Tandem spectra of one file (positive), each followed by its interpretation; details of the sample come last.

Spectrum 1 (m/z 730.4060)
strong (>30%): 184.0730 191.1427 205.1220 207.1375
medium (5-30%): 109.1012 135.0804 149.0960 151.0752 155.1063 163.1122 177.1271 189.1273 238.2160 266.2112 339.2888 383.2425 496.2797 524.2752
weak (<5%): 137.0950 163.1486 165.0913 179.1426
Small ions: 163.1122 C11H15O+, 149.0960 C10H13O+, 135.0804 C9H11O+, 109.1012 C8H13+. Formula: undetermined. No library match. Observed at 27.8 min.

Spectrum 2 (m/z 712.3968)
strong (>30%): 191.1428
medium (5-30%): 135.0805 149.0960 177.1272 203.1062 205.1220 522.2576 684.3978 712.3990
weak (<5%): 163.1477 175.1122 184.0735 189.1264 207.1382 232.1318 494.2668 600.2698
Small ions: 149.0960 C10H13O+, 135.0805 C9H11O+. Formula: undetermined. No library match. Observed at 27.9 min.

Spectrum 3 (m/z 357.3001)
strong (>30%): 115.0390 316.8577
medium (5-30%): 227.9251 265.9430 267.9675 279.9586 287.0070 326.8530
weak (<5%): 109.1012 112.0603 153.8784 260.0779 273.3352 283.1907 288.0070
Tentative composition C21H41O4+. Some main peaks are unassigned, so the spectrum may be mixed. Observed at 28.1 min.

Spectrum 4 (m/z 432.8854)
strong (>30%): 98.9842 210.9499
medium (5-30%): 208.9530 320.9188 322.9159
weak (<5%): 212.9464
Reads as inorganic or metal-containing ion. Observed at 28.2 min.

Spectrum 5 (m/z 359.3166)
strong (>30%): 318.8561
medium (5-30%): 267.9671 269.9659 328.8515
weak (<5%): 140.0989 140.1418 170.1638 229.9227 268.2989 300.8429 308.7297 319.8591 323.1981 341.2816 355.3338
Tentative composition C21H43O4+. This scan alone may not settle the call. Observed at 28.3 min.

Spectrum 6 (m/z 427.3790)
strong (>30%): 101.0597 [C5H9O2+] 111.0441 [C6H7O2+] 129.0546 [C6H9O3+]
medium (5-30%): 147.0652 [C6H11O4+]
weak (<5%): 106.9347 123.1159 132.8290 164.9208 169.1721 192.2090 227.8729 269.2099 278.0887 314.1283 381.3357
C26H51O4+; most likely C26H50O4 as [M+H]+. No structure assigned. Likely class: Fatty Acyls. Observed at 28.3 min.
Candidates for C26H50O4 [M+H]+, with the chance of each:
  bis(8-methylnonyl) hexanedioate, CC(C)CCCCCCCOC(=O)CCCCC(=O)OCCCCCCCC(C)C (0.21)
  didecyl hexanedioate, CCCCCCCCCCOC(=O)CCCCC(=O)OCCCCCCCCCC (0.08)
  bis(5-methyl-2-propan-2-ylhexyl) hexanedioate, CC(C)CCC(COC(=O)CCCCC(=O)OCC(CCC(C)C)C(C)C)C(C)C (0.03)
  other (0.68)

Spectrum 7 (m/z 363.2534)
strong (>30%): 149.0231 [C8H5O3+]
medium (5-30%): 95.0858 [C7H11+] 109.1012 [C8H13+] 116.1115 141.0972 225.9152 294.3001 322.8535 331.8377 353.9151
C22H35O4+; most likely C22H34O4 as [M+H]+. No structure assigned. Likely class: Benzene and substituted derivatives. Observed at 28.4 min.
Candidates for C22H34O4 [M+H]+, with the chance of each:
  Diheptyl phthalate, CCCCCCCOC(=O)c1ccccc1C(=O)OCCCCCCC (0.14)
  Diisoheptyl phthalate, CC(C)CCCCOC(=O)c1ccccc1C(=O)OCCCCC(C)C (0.08)
  2-(12-methyltridecoxycarbonyl)benzoic acid, CC(C)CCCCCCCCCCCOC(=O)c1ccccc1C(=O)O (0.03)
  other (0.75)

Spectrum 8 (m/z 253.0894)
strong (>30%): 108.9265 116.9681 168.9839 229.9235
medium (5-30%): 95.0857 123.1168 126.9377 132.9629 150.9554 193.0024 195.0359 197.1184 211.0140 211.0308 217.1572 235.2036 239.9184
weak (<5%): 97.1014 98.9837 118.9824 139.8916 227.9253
Small ions: 123.1168 C9H15+, 95.0857 C7H11+. Formula: undetermined. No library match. Observed at 28.6 min.

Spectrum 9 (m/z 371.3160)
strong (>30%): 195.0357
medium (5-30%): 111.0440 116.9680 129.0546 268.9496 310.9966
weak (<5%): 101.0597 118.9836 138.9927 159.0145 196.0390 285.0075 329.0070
Ion formula C22H43O4+; adduct and structure open. This scan alone may not settle the call. Some main peaks are unassigned, so the spectrum may be mixed. Observed at 28.6 min.

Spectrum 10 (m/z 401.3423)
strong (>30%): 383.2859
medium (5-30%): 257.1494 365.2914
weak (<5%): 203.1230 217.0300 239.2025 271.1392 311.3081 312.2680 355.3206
Ion formula C27H45O2+; adduct and structure open. This scan alone may not settle the call. Some main peaks are unassigned, so the spectrum may be mixed. Observed at 28.7 min.

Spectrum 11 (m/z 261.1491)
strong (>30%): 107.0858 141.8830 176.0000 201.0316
Tentative composition C16H21O3+. This ion alone may not settle the call. Observed at 28.8 min.

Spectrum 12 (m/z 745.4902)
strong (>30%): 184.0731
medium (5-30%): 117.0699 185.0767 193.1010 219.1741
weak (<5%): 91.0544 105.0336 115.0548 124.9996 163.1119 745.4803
Small ions: 117.0699 C9H9+. Tentative formulas, best first: C35H75N2O10P2+ (100% of fragment height). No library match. Observed at 28.8 min.

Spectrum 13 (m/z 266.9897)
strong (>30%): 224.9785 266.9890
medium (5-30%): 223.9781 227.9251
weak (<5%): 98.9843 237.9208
Reads as inorganic or metal-containing ion. Observed at 28.9 min.

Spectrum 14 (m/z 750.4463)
strong (>30%): 750.4462 [C44H61N3NaO6+ (precursor)]
medium (5-30%): 219.1743 [C15H23O+] 314.1111 [C14H17N3NaO4+] 370.1739 [C18H25N3NaO4+] 532.2776 [C29H39N3NaO5+]
weak (<5%): 152.0067 [C3H3N3NaO3+] 184.0732 [C10H11NNaO+] 185.0769 185.0934 [C11H14NaO+] 241.1562 [C15H22NaO+] 588.3425
C44H61N3NaO6+; most likely C44H61N3O6 as [M+Na]+. No structure assigned. Observed at 29.0 min.
Candidates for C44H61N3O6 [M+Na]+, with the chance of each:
  CC(C)(C)c1cc(Cn2c(=O)n(Cc3cc(C(C)(C)C)c(O)c(C(C)(C)C)c3)c(=O)n(Cc3cc(C(C)(C)C)c(O)c(C(C)(C)C)c3)c2=O)ccc1O (0.24)
  CCCCc1cc(O)ccc1Cn1c(=O)n(Cc2cc(CCCC)c(O)c(CCCC)c2)c(=O)n(Cc2cc(CCCC)c(O)c(CCCC)c2)c1=O (0.03)
  other (0.73)

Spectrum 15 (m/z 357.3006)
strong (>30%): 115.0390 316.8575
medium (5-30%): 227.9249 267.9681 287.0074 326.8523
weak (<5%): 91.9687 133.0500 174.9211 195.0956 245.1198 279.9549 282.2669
Tentative composition C21H41O4+. Some main peaks are unassigned, so the spectrum may be mixed. Observed at 29.1 min.

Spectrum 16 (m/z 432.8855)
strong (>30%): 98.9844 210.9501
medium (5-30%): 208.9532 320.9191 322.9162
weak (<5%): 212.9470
Reads as inorganic or metal-containing ion. Observed at 29.3 min.

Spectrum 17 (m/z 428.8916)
strong (>30%): 98.9843 208.9529 [C3H8Cl2O4P+]
medium (5-30%): 318.9221 341.0174 359.0282 361.9619 370.9627 371.9576
weak (<5%): 149.0446 309.2786 317.0853
[M+H]+ of C9H15Cl6O4P; probably Tris(1,3-dichloro-2-propyl) phosphate, O=P(OC(CCl)CCl)(OC(CCl)CCl)OC(CCl)CCl or a near isomer. Likely class: Organic phosphoric acids and derivatives. Observed at 29.4 min.
Candidates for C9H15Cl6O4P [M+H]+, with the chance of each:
  Tris(1,3-dichloro-2-propyl) phosphate, O=P(OC(CCl)CCl)(OC(CCl)CCl)OC(CCl)CCl (0.40)
  other (0.60)

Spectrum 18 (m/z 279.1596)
strong (>30%): 149.0231 [C8H5O3+]
medium (5-30%): 95.0852 [C7H11+] 109.1018 [C8H13+] 121.1003 [C9H13+] 135.1167 [C10H15+] 169.8134 177.1620 179.0356 219.0558 220.9175 238.9287 249.7502 253.7428 261.2203
C16H23O4+; most likely C16H22O4 as [M+H]+. No structure assigned. This scan alone may not settle the call. Observed at 29.6 min.
Candidates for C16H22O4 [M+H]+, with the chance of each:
  Dibutyl phthalate, CCCCOC(=O)c1ccccc1C(=O)OCCCC (0.30)
  Diisobutyl phthalate, CC(C)COC(=O)c1ccccc1C(=O)OCC(C)C (0.04)
  Octyl hydrogen phthalate, CCCCCCCCOC(=O)c1ccccc1C(=O)O (0.03)
  other (0.63)

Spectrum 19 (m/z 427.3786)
strong (>30%): 101.0597 [C5H9O2+] 111.0440 [C6H7O2+] 129.0545 [C6H9O3+]
medium (5-30%): 371.2568 385.2896
weak (<5%): 117.9474 132.1458 147.0649 [C6H11O4+] 172.0558 188.8781 189.7765 269.2113 [C16H29O3+] 313.2039 329.2422 343.2841 397.0234
C26H51O4+; most likely C26H50O4 as [M+H]+. No structure assigned. Likely class: Fatty Acyls. Observed at 29.6 min.
Candidates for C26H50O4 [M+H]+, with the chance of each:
  bis(8-methylnonyl) hexanedioate, CC(C)CCCCCCCOC(=O)CCCCC(=O)OCCCCCCCC(C)C (0.21)
  didecyl hexanedioate, CCCCCCCCCCOC(=O)CCCCC(=O)OCCCCCCCCCC (0.08)
  bis(5-methyl-2-propan-2-ylhexyl) hexanedioate, CC(C)CCC(COC(=O)CCCCC(=O)OCC(CCC(C)C)C(C)C)C(C)C (0.03)
  other (0.68)

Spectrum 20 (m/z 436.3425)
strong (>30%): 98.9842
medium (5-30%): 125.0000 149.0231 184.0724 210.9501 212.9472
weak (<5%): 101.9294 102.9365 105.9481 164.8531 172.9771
Tentative composition C26H46NO4+. This scan alone may not settle the call. Some main peaks are unassigned, so the spectrum may be mixed. Observed at 29.7 min.

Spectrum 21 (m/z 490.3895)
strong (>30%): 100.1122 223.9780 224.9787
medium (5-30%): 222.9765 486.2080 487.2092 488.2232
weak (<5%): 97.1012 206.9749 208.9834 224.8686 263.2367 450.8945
Tentative composition C30H52NO4+. This scan alone may not settle the call. Some main peaks are unassigned, so the spectrum may be mixed. Observed at 29.7 min.

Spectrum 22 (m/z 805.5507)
strong (>30%): 184.0731 [C5H15NO4P+]
medium (5-30%): 133.0860 185.0766 202.8932 221.7629 296.7780 391.2803 396.2804 638.3096 747.4731 [C41H68N2O8P+ (C4H10 lost)] 774.9353
weak (<5%): 161.1527 455.1955 [C21H32N2O7P+]
Tentative composition C45H78N2O8P+. Observed at 29.7 min.

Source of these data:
Species: Homo sapiens
Instrument: LTQ Orbitrap Velos
Time: 0 h
Method: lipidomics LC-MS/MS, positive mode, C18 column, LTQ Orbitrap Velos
Strain: Calu-3
Material: cultured lung cells, lipid extract
Extract: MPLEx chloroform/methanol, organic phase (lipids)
Treatment: mock infection
Title: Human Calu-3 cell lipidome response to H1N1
Keywords: omics, lipidomics, H7N9
